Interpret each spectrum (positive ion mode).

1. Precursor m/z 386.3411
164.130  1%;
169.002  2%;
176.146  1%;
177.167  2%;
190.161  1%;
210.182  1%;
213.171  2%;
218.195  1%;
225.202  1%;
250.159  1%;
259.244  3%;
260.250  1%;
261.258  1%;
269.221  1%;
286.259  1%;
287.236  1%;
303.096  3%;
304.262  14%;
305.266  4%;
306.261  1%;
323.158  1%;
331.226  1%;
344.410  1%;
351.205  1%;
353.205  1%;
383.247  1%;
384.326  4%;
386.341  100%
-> Ion formula probably C26H44NO+. A better scan would help confirm this. Elutes at 9.0 min.

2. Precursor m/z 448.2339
167.994  100% = C7H6NS2+;
168.989  18%;
169.989  20%;
171.992  6%;
175.150  3%;
179.144  7%;
189.160  23%;
222.043  4%;
225.125  7%;
243.211  6% = C18H27+;
246.240  7%;
247.062  6%;
292.140  7% = C13H26NO2S2+;
311.285  4%;
330.181  4%;
363.309  5%;
393.236  7%;
395.271  4%;
408.320  18%;
409.320  5%;
411.174  6%;
446.420  3%
-> Likely formula C25H37NO2S2 ([M+H]+, ion C25H38NO2S2+). A better scan would help confirm this. Confidence 0.73. Elutes at 9.0 min.
Structure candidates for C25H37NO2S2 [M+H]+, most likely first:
  14% CCCCCCC(O)CC=CCCCCCCCC(=O)Sc1nc2ccccc2s1 (in silico)
  86% not listed

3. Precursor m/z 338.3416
199.966  3%;
256.263  100% = C16H34NO+;
257.267  17%;
336.325  14%;
338.341  12% = precursor
-> [M+H]+ of C22H43NO; probably N-cyclohexylhexadecanamide, CCCCCCCCCCCCCCCC(=O)NC1CCCCC1 or a near isomer. Class: Fatty Acyls. Confidence 0.73. Elutes at 9.1 min.
Structure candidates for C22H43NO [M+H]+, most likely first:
  73% N-cyclohexylhexadecanamide, CCCCCCCCCCCCCCCC(=O)NC1CCCCC1
  27% not listed

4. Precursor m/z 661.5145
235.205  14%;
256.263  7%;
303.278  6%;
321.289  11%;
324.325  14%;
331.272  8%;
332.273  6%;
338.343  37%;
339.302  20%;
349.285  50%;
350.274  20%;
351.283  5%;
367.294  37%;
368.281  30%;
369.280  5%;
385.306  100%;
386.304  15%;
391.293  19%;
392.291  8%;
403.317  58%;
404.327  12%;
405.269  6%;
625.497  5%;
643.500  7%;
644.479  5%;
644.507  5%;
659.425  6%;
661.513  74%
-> Tentative formulas, best first: C39H69N2O6+ (87% of fragment height). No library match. Elutes at 9.2 min.

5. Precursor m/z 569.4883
185.128  11% = C9H17N2O2+;
209.189  9% = C14H25O+;
211.130  16% = C7H19N2O5+;
211.204  8%;
219.213  15%;
237.227  22%;
305.260  19%;
306.283  15%;
311.326  9%;
315.261  32%;
323.269  30% = C19H35N2O2+;
324.251  41%;
333.288  70%;
334.291  21%;
339.276  11%;
341.278  48% = C19H37N2O3+;
342.277  10%;
351.302  100% = C21H39N2O2+;
352.285  58% = C21H38NO3+;
353.280  24% = C20H37N2O3+;
355.280  9%;
359.288  9% = C19H39N2O4+;
369.308  59%;
370.305  21%;
371.310  12%;
387.330  17%;
388.328  13%;
551.381  11%
-> Ion formula probably C33H65N2O5+. Confidence 0.61. Elutes at 9.2 min.
Structure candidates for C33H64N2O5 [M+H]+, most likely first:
  20% 5-amino-2-(8-dodecanoyloxyhexadecanoylamino)pentanoic acid, CCCCCCCCCCCC(=O)OC(CCCCCCCC)CCCCCCC(=O)NC(CCCN)C(=O)O
  10% CCCCCCCCCCCCCC(=O)OC(CCCCCC)CCCCCCC(=O)NC(CCCN)C(=O)O
  70% not listed

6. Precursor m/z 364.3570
177.162  3%;
181.158  2% = C12H21O+;
182.152  1%;
184.169  2% = C11H22NO+;
191.178  3%;
195.180  1%;
198.187  1%;
198.229  1%;
205.195  1% = C15H25+;
209.192  1%;
210.187  2%;
212.202  2% = C13H26NO+;
224.202  2% = C14H26NO+;
240.230  1%;
240.268  3% = C16H34N+;
247.241  10% = C18H31+;
248.244  1%;
252.231  1% = C16H30NO+;
264.268  3% = C18H34N+;
265.252  7% = C18H33O+;
266.252  2%;
280.263  4% = C18H34NO+;
282.279  26% = C18H36NO+;
283.281  4%;
294.276  1%;
308.298  1%;
362.344  1%;
364.357  100% = precursor
-> A weak lead: FA 18:1 amide of cyclohexylamine, C24H45NO, [M+H]+. Confidence 0.50. Elutes at 9.2 min.

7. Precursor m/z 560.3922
173.132  3% = C13H17+;
190.124  9%;
191.143  3% = C13H19O+;
197.086  2%;
208.135  2%;
218.116  3%;
234.109  4% = C11H17NNaO3+;
236.128  22% = C13H18NO3+;
254.140  16% = C13H20NO4+;
255.147  5%;
276.127  4%;
278.031  3%;
305.174  8% = C18H25O4+;
318.203  2% = C17H29NNaO3+;
386.234  3%;
388.247  31% = C21H35NNaO4+;
389.252  7%;
448.270  27%;
449.273  7%;
450.266  2%;
495.464  3%;
498.352  4%;
500.370  47% = C29H51NNaO4+;
501.370  14%;
502.379  4%;
558.382  4%;
558.589  3%;
560.394  100% = precursor
-> Likely formula C31H55NO6 ([M+Na]+, ion C31H55NNaO6+). Confidence 0.81. Elutes at 9.3 min.

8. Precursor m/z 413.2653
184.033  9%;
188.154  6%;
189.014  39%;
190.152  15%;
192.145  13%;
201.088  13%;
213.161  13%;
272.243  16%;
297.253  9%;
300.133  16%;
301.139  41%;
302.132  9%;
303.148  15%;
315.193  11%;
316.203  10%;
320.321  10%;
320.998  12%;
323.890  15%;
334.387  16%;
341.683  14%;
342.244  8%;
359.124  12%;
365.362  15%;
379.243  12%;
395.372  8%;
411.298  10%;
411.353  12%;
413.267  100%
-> Ion formula probably C24H38NaO4+. Elutes at 9.3 min.

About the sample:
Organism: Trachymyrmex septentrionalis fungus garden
Mass spectrometer: maXis
Study design: Fungus garden samples from the ant Trachymyrmex septentrionalis were collected at several sites and extracted for untargeted LC-MS/MS. The data serve as a test set for the Network Annotation Propagation tool, with no experimental comparison.
Method: C18 reversed phase, ESI, maXis Q-TOF
Extract: dichloromethane/methanol
Material: fungus garden
Dataset: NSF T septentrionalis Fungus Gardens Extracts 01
